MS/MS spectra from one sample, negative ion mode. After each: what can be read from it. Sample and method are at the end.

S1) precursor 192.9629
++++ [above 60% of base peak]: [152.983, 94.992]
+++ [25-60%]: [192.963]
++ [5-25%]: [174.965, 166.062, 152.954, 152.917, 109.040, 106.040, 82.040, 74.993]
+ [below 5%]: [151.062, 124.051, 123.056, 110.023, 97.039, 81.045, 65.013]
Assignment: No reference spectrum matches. No formula scored well. The spectrum may be mixed. Eluted at 20.7 min. CE 35.

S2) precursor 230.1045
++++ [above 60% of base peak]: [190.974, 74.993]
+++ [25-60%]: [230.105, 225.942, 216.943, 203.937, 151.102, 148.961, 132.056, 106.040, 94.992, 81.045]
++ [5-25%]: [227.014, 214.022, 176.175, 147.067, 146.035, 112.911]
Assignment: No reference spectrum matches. No formula scored well. Fragments with one fitting formula: 106.040 C5H4N3-, 81.045 C4H5N2-. Eluted at 20.7 min. CE 35.

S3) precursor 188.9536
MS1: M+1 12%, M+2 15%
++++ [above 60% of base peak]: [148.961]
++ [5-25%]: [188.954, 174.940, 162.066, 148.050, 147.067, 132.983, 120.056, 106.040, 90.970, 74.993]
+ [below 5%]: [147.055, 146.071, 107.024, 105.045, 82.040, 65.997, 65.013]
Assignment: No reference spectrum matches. No formula scored well. Eluted at 21.0 min. CE 35.

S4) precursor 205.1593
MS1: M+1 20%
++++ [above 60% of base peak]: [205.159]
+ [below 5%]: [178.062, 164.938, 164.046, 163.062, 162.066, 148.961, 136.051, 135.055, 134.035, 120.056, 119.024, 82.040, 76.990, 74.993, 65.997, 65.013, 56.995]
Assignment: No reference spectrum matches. No formula scored well. Eluted at 21.2 min. CE 35.

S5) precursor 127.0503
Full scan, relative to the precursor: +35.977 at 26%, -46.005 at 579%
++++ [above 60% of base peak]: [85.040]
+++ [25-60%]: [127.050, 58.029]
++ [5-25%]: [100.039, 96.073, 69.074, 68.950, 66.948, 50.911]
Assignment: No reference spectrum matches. No formula scored well. Neutral losses: HCN to 100.039, C2H2O to 85.040. Fragments with one fitting formula: 100.039 C4H6NO2-, 85.040 C3H5N2O-. Eluted at 21.5 min. CE 35.

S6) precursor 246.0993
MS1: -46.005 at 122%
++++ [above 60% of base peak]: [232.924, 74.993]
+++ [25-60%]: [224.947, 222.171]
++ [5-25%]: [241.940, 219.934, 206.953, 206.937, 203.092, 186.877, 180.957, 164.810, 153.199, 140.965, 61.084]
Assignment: Ion formula probably C11H12N5O2-. Another ion of the same compound would help confirm this. Some main peaks are unassigned, so the spectrum may be mixed. Eluted at 21.6 min. CE 35.

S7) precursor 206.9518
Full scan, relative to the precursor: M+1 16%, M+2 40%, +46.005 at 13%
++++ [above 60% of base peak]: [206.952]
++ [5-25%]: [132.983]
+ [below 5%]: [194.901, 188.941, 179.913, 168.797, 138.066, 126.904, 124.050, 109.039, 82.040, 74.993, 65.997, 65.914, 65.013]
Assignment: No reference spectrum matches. No formula scored well. Eluted at 22.2 min. CE 35.

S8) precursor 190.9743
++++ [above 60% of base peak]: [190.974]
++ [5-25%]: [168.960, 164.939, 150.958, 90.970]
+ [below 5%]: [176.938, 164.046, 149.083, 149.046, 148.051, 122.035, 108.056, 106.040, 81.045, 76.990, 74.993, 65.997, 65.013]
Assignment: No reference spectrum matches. No formula scored well. The spectrum may be mixed. Eluted at 22.3 min. CE 35.

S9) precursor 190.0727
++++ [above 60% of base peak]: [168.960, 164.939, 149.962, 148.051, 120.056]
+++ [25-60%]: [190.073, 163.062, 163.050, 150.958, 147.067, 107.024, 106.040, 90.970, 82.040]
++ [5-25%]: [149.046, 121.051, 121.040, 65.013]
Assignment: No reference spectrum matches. No formula scored well. Fragments with one fitting formula: 120.056 C6H6N3-, 106.040 C5H4N3-, 82.040 C3H4N3-. Eluted at 22.4 min. CE 35.

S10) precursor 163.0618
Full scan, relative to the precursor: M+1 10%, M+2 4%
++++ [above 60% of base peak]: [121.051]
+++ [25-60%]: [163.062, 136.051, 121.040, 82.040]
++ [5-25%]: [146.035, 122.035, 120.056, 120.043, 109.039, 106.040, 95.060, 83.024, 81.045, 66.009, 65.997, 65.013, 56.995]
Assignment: Ion formula probably C7H7N4O-. The call may need more than this one scan. Confidence 0.53. Eluted at 22.9 min. CE 35.

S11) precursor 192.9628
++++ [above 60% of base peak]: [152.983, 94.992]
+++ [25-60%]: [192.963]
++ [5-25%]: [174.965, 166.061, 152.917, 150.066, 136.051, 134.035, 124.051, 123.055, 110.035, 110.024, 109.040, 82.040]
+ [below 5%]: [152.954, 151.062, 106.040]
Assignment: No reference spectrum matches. No formula scored well. The spectrum may be mixed. Eluted at 22.9 min. CE 35.

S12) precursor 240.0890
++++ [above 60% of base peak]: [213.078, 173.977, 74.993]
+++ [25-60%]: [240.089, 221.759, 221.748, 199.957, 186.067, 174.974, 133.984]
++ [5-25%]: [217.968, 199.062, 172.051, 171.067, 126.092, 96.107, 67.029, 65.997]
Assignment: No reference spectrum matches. No formula scored well. Fragments with one fitting formula: 67.029 C3H3N2-. Eluted at 23.0 min. CE 35.

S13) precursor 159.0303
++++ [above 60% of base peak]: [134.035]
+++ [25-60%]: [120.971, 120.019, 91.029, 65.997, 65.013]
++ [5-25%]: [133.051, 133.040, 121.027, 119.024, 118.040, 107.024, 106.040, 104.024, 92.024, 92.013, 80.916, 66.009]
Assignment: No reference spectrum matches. No formula scored well. Fragments with one fitting formula: 92.024 C4H2N3-, 91.029 C5H3N2-. The spectrum may be mixed. Eluted at 24.2 min. CE 35.

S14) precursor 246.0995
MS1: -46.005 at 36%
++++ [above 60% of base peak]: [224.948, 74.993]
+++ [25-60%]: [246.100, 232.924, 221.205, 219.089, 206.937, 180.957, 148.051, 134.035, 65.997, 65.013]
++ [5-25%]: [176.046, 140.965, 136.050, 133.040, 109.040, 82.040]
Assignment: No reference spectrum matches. No formula scored well. Fragments with one fitting formula: 109.040 C5H5N2O-, 82.040 C3H4N3-. Eluted at 24.4 min. CE 35.

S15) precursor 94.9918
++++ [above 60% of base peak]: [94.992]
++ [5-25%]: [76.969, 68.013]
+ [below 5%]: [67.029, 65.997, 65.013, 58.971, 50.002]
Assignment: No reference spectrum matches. No formula scored well. The spectrum may be mixed. Eluted at 24.8 min. CE 35.

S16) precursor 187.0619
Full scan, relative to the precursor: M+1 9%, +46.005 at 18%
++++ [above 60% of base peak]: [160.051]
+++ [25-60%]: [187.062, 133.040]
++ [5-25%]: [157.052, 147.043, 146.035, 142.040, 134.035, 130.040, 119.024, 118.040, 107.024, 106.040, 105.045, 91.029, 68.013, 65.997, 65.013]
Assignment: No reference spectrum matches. No formula scored well. Fragments with one fitting formula: 130.040 C7H4N3-, 118.040 C6H4N3-, 91.029 C5H3N2-. Eluted at 24.8 min. CE 35.

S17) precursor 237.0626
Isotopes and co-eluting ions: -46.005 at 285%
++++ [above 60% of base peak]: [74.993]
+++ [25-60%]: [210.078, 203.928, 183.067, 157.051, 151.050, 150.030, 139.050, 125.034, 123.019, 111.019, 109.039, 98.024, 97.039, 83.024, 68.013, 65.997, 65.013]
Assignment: Fragment formulas: 125.034 C5H5N2O2-, 109.039 C5H5N2O-, 98.024 C4H4NO2-, 65.997 C3NO-. Ion formula probably C9H9N4O4-. Confidence 0.52. Eluted at 24.9 min. CE 35.

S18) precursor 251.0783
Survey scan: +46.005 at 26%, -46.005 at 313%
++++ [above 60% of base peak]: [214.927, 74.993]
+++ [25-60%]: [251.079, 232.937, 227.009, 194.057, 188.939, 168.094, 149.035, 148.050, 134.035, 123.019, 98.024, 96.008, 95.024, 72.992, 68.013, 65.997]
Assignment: Assigned ions: 72.992 C2HO3-, 68.013 C3H2NO-, 65.997 C3NO-. Ion formula probably C10H11N4O4-. Confidence 0.66. Eluted at 25.0 min. CE 35.

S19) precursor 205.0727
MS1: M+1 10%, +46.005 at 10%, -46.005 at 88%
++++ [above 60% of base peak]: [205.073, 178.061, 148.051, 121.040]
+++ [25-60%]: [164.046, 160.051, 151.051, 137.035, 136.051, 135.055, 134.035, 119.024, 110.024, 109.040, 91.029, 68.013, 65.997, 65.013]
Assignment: Ion formula probably C9H9N4O2-. The call may need more than this one scan. Confidence 0.78. Eluted at 25.0 min. CE 35.

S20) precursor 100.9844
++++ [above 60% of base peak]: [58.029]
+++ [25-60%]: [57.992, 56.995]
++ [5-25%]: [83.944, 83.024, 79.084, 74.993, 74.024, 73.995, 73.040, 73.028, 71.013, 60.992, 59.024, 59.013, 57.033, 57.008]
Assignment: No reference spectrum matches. No formula scored well. Neutral losses: CO2 to 56.995. The spectrum may be mixed. Eluted at 25.0 min. CE 35.

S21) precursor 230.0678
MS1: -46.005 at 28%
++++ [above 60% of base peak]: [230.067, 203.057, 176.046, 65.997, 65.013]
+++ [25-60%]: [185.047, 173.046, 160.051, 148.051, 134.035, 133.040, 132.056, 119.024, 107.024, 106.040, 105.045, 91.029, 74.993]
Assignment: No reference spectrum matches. No formula scored well. Fragments with one fitting formula: 106.040 C5H4N3-, 105.045 C6H5N2-, 91.029 C5H3N2-. Eluted at 25.0 min. CE 35.

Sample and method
Instrument: Q Exactive
Sample: run type: standard; material: standard mix of compounds in water; method: HILIC negative mode DDA; sample source: Standards; chromatography: HILIC; SeQuant ZIC- pHILIC (150 x 2.1mm,5um)
Study: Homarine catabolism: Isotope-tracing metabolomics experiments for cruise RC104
